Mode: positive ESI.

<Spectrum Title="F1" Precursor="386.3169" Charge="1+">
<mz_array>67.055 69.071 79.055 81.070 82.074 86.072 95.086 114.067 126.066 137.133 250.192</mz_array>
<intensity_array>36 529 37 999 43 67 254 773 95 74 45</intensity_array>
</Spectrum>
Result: Fragments with one fitting formula: 137.133 C10H17+, 126.066 C5H8N3O+, 114.067 C4H8N3O+, 95.086 C7H11+, 81.070 C6H9+, 69.071 C5H9+. Observed at 322 s.

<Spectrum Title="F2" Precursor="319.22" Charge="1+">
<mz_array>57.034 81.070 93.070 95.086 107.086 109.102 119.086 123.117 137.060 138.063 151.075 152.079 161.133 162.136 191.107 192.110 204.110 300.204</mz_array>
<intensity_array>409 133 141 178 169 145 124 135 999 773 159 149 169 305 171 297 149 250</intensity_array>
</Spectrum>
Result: Fragments with one fitting formula: 161.133 C12H17+, 123.117 C9H15+, 119.086 C9H11+, 109.102 C8H13+, 107.086 C8H11+, 95.086 C7H11+, 93.070 C7H9+, 81.070 C6H9+, 57.034 C3H5O+. Observed at 320 s.

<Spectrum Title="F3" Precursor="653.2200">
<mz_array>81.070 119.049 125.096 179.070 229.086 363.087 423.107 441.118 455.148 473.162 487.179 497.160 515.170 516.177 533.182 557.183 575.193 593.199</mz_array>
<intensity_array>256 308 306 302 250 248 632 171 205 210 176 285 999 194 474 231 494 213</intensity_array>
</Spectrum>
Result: Fragments with one fitting formula: 125.096 C8H13O+, 81.070 C6H9+. Observed at 320 s.

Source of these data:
Organism: Euphorbiaceae
Mass spectrometer: Q-Exactive Plus
Preparation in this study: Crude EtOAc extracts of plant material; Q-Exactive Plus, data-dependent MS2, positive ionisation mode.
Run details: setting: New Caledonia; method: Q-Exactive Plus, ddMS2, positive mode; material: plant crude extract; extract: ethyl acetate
Data set: New Caledonian Euphorbiaceae part1
Keywords: euphorbiaceae, new-caledonia
